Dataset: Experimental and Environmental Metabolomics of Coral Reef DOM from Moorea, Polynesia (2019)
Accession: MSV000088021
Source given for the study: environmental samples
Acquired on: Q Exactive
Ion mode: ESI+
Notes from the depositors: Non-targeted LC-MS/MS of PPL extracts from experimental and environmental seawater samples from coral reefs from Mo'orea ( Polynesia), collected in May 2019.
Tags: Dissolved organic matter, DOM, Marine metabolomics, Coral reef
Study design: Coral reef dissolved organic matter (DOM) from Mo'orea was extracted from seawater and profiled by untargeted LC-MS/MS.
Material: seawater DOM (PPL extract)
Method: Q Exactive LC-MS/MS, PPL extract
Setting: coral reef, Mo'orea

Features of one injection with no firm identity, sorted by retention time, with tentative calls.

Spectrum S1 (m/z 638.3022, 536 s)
moz: 87.0442 | rel_int: 302 | label: C4H7O2+ / moz: 105.0547 | rel_int: 43 | label: C4H9O3+ / moz: 155.0704 | rel_int: 1000 | label: C8H11O3+ / moz: 173.0810 | rel_int: 190 | label: C8H13O4+
moz: 191.0915 | rel_int: 74 | label: C8H15O5+ / moz: 241.1072 | rel_int: 131 | label: C12H17O5+ / moz: 259.1178 | rel_int: 262 | label: C12H19O6+ / moz: 277.1284 | rel_int: 62 | label: C12H21O7+
moz: 345.1547 | rel_int: 165 | label: C16H25O8+ / moz: 363.1653 | rel_int: 57 | label: C16H27O9+ / moz: 431.1917 | rel_int: 46 | label: C20H31O10+ / moz: 449.2023 | rel_int: 30
[M+NH4]+ of C28H44O15, probably CC(O)CC(=O)OC(C)CC(=O)OC(C)CC(=O)OC(C)CC(=O)OC(C)CC(=O)OC(C)CC(=O)OC(C)CC(=O)O. Likely class: Carboxylic acids and derivatives. Estimated probability 0.75.
Possible structures for C28H44O15 [M+NH4]+ (probability): CC(O)CC(=O)OC(C)CC(=O)OC(C)CC(=O)OC(C)CC(=O)OC(C)CC(=O)OC(C)CC(=O)OC(C)CC(=O)O 0.75; none of these 0.25

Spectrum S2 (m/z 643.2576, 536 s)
moz: 195.0629 | rel_int: 303 | label: C8H12NaO4+ / moz: 213.0735 | rel_int: 109 | label: C8H14NaO5+ / moz: 281.0998 | rel_int: 513 | label: C12H18NaO6+ / moz: 299.1104 | rel_int: 143 | label: C12H20NaO7+
moz: 367.1366 | rel_int: 321 | label: C16H24NaO8+ / moz: 385.1470 | rel_int: 167 | label: C16H26NaO9+ / moz: 453.1734 | rel_int: 156 | label: C20H30NaO10+ / moz: 471.1841 | rel_int: 92 | label: C20H32NaO11+
moz: 539.2099 | rel_int: 89 | label: C24H36NaO12+ / moz: 557.2208 | rel_int: 63 | label: C24H38NaO13+ (loss of C4H6O2) / moz: 643.2576 | rel_int: 1000 | label: C28H44NaO15+ (precursor)
[M+Na]+ of C28H44O15, probably CC(O)CC(=O)OC(C)CC(=O)OC(C)CC(=O)OC(C)CC(=O)OC(C)CC(=O)OC(C)CC(=O)OC(C)CC(=O)O. Likely class: Carboxylic acids and derivatives. Estimated probability 0.80.
Possible structures for C28H44O15 [M+Na]+ (probability): CC(O)CC(=O)OC(C)CC(=O)OC(C)CC(=O)OC(C)CC(=O)OC(C)CC(=O)OC(C)CC(=O)OC(C)CC(=O)O 0.80; none of these 0.20

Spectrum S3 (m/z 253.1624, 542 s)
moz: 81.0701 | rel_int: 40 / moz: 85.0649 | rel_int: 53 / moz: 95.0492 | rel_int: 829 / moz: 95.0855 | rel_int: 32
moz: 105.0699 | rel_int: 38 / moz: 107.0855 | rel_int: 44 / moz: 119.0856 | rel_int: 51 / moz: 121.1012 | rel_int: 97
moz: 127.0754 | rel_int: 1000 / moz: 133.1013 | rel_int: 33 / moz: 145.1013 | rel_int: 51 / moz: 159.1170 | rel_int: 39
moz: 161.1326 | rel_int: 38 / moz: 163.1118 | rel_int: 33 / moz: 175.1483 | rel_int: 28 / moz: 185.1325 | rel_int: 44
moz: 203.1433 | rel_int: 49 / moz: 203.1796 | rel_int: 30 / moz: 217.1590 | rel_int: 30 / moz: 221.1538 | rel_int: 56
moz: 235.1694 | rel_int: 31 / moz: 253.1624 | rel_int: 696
Small ions: 121.1012 C9H13+, 119.0856 C9H11+, 95.0492 C6H7O+, 85.0649 C5H9O+.

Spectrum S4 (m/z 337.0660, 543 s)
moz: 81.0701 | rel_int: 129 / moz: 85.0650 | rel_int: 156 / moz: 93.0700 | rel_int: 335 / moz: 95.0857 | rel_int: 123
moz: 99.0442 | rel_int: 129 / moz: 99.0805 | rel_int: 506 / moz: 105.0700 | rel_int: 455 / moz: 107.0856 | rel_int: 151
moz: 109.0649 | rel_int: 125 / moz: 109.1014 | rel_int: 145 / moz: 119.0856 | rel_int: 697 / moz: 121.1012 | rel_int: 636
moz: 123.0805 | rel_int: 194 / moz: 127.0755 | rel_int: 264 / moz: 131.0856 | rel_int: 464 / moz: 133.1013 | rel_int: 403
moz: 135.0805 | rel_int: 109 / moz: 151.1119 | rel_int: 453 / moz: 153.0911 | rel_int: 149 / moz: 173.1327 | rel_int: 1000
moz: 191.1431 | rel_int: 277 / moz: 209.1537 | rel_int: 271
Small ions: 135.0805 C9H11O+, 133.1013 C10H13+, 131.0856 C10H11+, 127.0755 C7H11O2+, 123.0805 C8H11O+, 121.1012 C9H13+, 119.0856 C9H11+, 109.1014 C8H13+, 109.0649 C7H9O+, 107.0856 C8H11+, 105.0700 C8H9+, 99.0805 C6H11O+, 99.0442 C5H7O2+, 95.0857 C7H11+, 93.0700 C7H9+, 85.0650 C5H9O+, 81.0701 C6H9+.

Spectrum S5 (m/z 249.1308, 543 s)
moz: 95.0856 | rel_int: 128 | label: C7H11+ / moz: 107.0856 | rel_int: 138 | label: C8H11+ / moz: 119.0856 | rel_int: 72 | label: C9H11+ / moz: 121.1013 | rel_int: 106 | label: C9H13+
moz: 133.1012 | rel_int: 215 | label: C10H13+ / moz: 147.1169 | rel_int: 251 | label: C11H15+ / moz: 161.0421 | rel_int: 136 | label: C10H9S+ (loss of C5H12O) / moz: 161.1326 | rel_int: 156 | label: C12H17+ (loss of C3H4OS)
moz: 163.0577 | rel_int: 92 | label: C10H11S+ (loss of C5H10O) / moz: 163.1482 | rel_int: 264 | label: C12H19+ (loss of C3H2OS) / moz: 165.1275 | rel_int: 87 | label: C11H17O+ (loss of C4H4S) / moz: 175.0578 | rel_int: 295 | label: C11H11S+ (loss of C4H10O)
moz: 177.1639 | rel_int: 144 | label: C13H21+ (loss of C2OS) / moz: 189.0734 | rel_int: 185 | label: C12H13S+ (loss of C3H8O) / moz: 189.1639 | rel_int: 319 | label: C14H21+ (loss of COS) / moz: 203.0890 | rel_int: 72 | label: C13H15S+ (loss of C2H6O)
moz: 203.1796 | rel_int: 289 / moz: 207.1745 | rel_int: 81 / moz: 213.1638 | rel_int: 112 / moz: 221.1902 | rel_int: 215
moz: 231.1743 | rel_int: 111 / moz: 249.1310 | rel_int: 1000 | label: C15H21OS+ (precursor)
Ion formula probably C15H21OS+. This scan alone may not settle the call. Estimated probability 0.90.

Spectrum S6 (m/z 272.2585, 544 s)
moz: 85.1013 | rel_int: 15 | label: C6H13+ / moz: 95.0856 | rel_int: 6 / moz: 100.0758 | rel_int: 36 | label: C5H10NO+ / moz: 102.0550 | rel_int: 6
moz: 104.0707 | rel_int: 243 | label: C4H10NO2+ / moz: 107.0857 | rel_int: 6 / moz: 109.1014 | rel_int: 6 / moz: 127.1120 | rel_int: 10 | label: C8H15O+
moz: 133.1012 | rel_int: 6 / moz: 145.1012 | rel_int: 5 / moz: 151.1119 | rel_int: 15 / moz: 155.1071 | rel_int: 7
moz: 195.1381 | rel_int: 9 / moz: 237.1852 | rel_int: 26 / moz: 254.2491 | rel_int: 6 / moz: 255.1595 | rel_int: 6
moz: 272.2590 | rel_int: 1000 | label: C16H34NO2+ (precursor)
Likely 2-(Dodecyldimethylammonio)acetate, CCCCCCCCCCCC[N+](C)(C)CC(=O)[O-] or a close isomer (C16H33NO2, [M+H]+). Likely class: Carboxylic acids and derivatives. Estimated probability 0.75.
Possible structures for C16H33NO2 [M+H]+ (probability): 2-(Dodecyldimethylammonio)acetate, CCCCCCCCCCCC[N+](C)(C)CC(=O)[O-] 0.75; none of these 0.25

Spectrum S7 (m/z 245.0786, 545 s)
moz: 81.0701 | rel_int: 78 | label: C6H9+ / moz: 85.0650 | rel_int: 301 | label: C5H9O+ / moz: 93.0701 | rel_int: 74 | label: C7H9+ / moz: 95.0857 | rel_int: 86 | label: C7H11+
moz: 99.0442 | rel_int: 98 | label: C5H7O2+ / moz: 107.0857 | rel_int: 70 | label: C8H11+ / moz: 143.0856 | rel_int: 83 | label: C11H11+ / moz: 149.1329 | rel_int: 85
moz: 157.1014 | rel_int: 124 / moz: 159.1171 | rel_int: 70 / moz: 169.1015 | rel_int: 121 / moz: 171.1167 | rel_int: 75
moz: 185.0964 | rel_int: 110 / moz: 185.1324 | rel_int: 94 / moz: 199.1126 | rel_int: 82 / moz: 199.1482 | rel_int: 75
moz: 203.1065 | rel_int: 80 / moz: 209.1329 | rel_int: 225 / moz: 227.1069 | rel_int: 149 / moz: 227.1434 | rel_int: 213
moz: 228.0759 | rel_int: 120 | label: C12H13NaO3+• / moz: 245.0787 | rel_int: 1000 | label: C12H14NaO4+ (precursor)
Ion formula probably C12H14NaO4+. This scan alone may not settle the call. Estimated probability 0.84.

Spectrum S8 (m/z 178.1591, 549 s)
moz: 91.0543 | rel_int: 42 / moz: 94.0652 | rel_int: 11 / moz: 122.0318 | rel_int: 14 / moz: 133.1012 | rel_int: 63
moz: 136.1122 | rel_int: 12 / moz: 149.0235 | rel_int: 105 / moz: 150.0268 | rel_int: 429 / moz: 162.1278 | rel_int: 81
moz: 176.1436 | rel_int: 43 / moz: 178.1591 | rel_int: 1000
Composition C12H20N+; not identified further.

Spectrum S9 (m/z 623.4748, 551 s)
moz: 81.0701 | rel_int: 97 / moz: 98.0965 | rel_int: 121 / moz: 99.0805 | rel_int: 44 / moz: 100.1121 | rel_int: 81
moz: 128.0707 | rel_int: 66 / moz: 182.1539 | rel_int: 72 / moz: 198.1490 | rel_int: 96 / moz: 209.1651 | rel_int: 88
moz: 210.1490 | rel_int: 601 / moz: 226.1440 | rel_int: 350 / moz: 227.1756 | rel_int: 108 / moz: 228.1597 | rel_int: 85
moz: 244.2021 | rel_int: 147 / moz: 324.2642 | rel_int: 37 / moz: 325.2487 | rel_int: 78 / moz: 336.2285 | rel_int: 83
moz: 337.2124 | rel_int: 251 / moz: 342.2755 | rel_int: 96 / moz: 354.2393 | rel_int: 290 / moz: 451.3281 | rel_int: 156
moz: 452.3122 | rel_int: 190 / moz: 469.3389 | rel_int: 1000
Small ions: 128.0707 C6H10NO2+, 100.1121 C6H14N+, 98.0965 C6H12N+, 81.0701 C6H9+. Tentative formulas, best first: C34H63N4O6+ (100% of fragment height).

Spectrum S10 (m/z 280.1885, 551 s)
moz: 81.0701 | rel_int: 13 | label: C6H9+ / moz: 83.0856 | rel_int: 10 | label: C6H11+ / moz: 91.0544 | rel_int: 6 | label: C7H7+ / moz: 95.0858 | rel_int: 14 | label: C7H11+
moz: 105.0701 | rel_int: 7 | label: C8H9+ / moz: 107.0858 | rel_int: 6 | label: C8H11+ / moz: 109.1014 | rel_int: 12 | label: C8H13+ / moz: 119.0857 | rel_int: 7 | label: C9H11+
moz: 121.1011 | rel_int: 7 | label: C9H13+ / moz: 123.0805 | rel_int: 8 | label: C8H11O+ / moz: 123.1171 | rel_int: 9 | label: C9H15+ / moz: 189.0918 | rel_int: 6
moz: 203.1068 | rel_int: 8 / moz: 203.1431 | rel_int: 7 | label: C14H19O+ (loss of H8NNaO2) / moz: 217.1589 | rel_int: 7 / moz: 231.1378 | rel_int: 9
moz: 245.1539 | rel_int: 11 / moz: 248.1648 | rel_int: 9 / moz: 262.1852 | rel_int: 9 / moz: 262.2178 | rel_int: 7
moz: 263.1643 | rel_int: 16 / moz: 280.1893 | rel_int: 1000 | label: C14H27NNaO3+ (precursor)
Composition C14H27NNaO3+; not identified further. This ion alone may not settle the call. Estimated probability 0.98.

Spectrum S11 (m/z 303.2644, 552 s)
moz: 81.0701 | rel_int: 52 | label: C6H9+ / moz: 83.0857 | rel_int: 37 / moz: 93.0700 | rel_int: 31 / moz: 95.0856 | rel_int: 51 | label: C7H11+
moz: 97.0649 | rel_int: 33 / moz: 107.0856 | rel_int: 52 | label: C8H11+ / moz: 121.1012 | rel_int: 40 | label: C9H13+ / moz: 125.0963 | rel_int: 29
moz: 163.1482 | rel_int: 86 | label: C12H19+ / moz: 173.1326 | rel_int: 44 / moz: 180.1749 | rel_int: 92 / moz: 181.1588 | rel_int: 46
moz: 199.1116 | rel_int: 34 / moz: 208.1696 | rel_int: 32 / moz: 225.1281 | rel_int: 46 / moz: 226.1804 | rel_int: 1000 | label: C13H24NO2+ (loss of C3H11NO)
moz: 243.1388 | rel_int: 30 / moz: 258.2067 | rel_int: 185 | label: C14H28NO3+ (loss of C2H7N) / moz: 259.1908 | rel_int: 106 / moz: 267.1750 | rel_int: 40
moz: 285.1491 | rel_int: 35 / moz: 285.1855 | rel_int: 59
Ion formula probably C16H35N2O3+. Estimated probability 0.60.

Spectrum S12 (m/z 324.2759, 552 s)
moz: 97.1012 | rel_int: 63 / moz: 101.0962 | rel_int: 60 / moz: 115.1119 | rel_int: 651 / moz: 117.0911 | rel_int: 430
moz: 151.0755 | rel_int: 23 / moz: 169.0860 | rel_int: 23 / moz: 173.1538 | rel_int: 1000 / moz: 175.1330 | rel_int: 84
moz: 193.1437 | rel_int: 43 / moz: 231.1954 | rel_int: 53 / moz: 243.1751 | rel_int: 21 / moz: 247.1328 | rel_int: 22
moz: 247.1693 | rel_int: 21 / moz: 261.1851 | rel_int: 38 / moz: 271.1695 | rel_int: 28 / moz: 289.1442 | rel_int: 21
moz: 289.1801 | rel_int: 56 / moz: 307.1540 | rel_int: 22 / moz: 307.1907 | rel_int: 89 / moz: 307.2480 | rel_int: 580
Small ions: 117.0911 C6H13O2+, 115.1119 C7H15O+, 101.0962 C6H13O+, 97.1012 C7H13+.

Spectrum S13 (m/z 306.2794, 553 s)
moz: 81.0701 | rel_int: 20 | label: C6H9+ / moz: 85.1013 | rel_int: 214 | label: C6H13+ / moz: 91.0543 | rel_int: 14 | label: C7H7+ / moz: 95.0856 | rel_int: 58 | label: C7H11+
moz: 109.1012 | rel_int: 19 | label: C8H13+ / moz: 127.0754 | rel_int: 14 / moz: 127.1484 | rel_int: 16 | label: C9H19+ / moz: 135.0805 | rel_int: 55 | label: C9H11O+
moz: 139.0753 | rel_int: 15 / moz: 139.1119 | rel_int: 18 | label: C9H15O+ / moz: 169.1225 | rel_int: 28 / moz: 177.1277 | rel_int: 17 | label: C12H17O+
moz: 180.1384 | rel_int: 146 | label: C11H18NO+ / moz: 183.1383 | rel_int: 24 / moz: 183.1745 | rel_int: 15 | label: C12H23O+ / moz: 233.1904 | rel_int: 17 | label: C16H25O+ (loss of C4H11N)
moz: 247.2057 | rel_int: 14 | label: C17H27O+ (loss of C3H9N) / moz: 261.2216 | rel_int: 46 | label: C18H29O+ (loss of C2H7N) / moz: 271.1707 | rel_int: 15 / moz: 289.1819 | rel_int: 26
moz: 289.2052 | rel_int: 14 / moz: 306.2789 | rel_int: 1000 | label: C20H36NO+ (precursor)
Ion C20H36NO+, likely [M+H]+ of C20H35NO; structure open. Estimated probability 0.73.

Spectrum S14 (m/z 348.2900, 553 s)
moz: 83.0493 | rel_int: 43 | label: C5H7O+ / moz: 85.1013 | rel_int: 300 | label: C6H13+ / moz: 88.0758 | rel_int: 193 | label: C4H10NO+ / moz: 95.0856 | rel_int: 27
moz: 100.0758 | rel_int: 86 | label: C5H10NO+ / moz: 102.0914 | rel_int: 42 | label: C5H12NO+ / moz: 107.0857 | rel_int: 25 / moz: 116.1071 | rel_int: 28 | label: C6H14NO+
moz: 118.0863 | rel_int: 680 | label: C5H12NO2+ / moz: 135.0806 | rel_int: 57 | label: C9H11O+ / moz: 144.1021 | rel_int: 97 | label: C7H14NO2+ / moz: 162.1126 | rel_int: 245
moz: 171.1169 | rel_int: 126 | label: C13H15+ / moz: 222.1491 | rel_int: 149 | label: C13H20NO2+ / moz: 229.1593 | rel_int: 26 / moz: 261.2220 | rel_int: 59 | label: C18H29O+ (loss of C4H9NO)
moz: 271.1696 | rel_int: 79 / moz: 295.2268 | rel_int: 27 / moz: 313.1791 | rel_int: 51 / moz: 330.3008 | rel_int: 62
moz: 331.1903 | rel_int: 136 / moz: 348.2917 | rel_int: 1000 | label: C22H38NO2+ (precursor)
Ion formula probably C22H38NO2+. Estimated probability 0.79.

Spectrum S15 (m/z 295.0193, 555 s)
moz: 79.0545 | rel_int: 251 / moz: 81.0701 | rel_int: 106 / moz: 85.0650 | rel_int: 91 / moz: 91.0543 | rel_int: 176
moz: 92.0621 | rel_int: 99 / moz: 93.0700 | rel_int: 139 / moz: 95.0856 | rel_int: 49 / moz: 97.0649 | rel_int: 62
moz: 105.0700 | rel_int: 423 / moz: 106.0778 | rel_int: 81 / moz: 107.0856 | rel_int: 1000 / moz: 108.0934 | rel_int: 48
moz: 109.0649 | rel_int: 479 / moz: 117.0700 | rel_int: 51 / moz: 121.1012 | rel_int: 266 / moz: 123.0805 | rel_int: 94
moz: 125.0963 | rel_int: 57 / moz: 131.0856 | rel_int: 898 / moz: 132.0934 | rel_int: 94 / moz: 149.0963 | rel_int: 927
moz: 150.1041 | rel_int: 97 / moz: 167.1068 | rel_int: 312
Small ions: 93.0700 C7H9+, 91.0543 C7H7+, 85.0650 C5H9O+, 81.0701 C6H9+, 79.0545 C6H7+. Possible markers: 91.0543 (benzyl or tropylium).
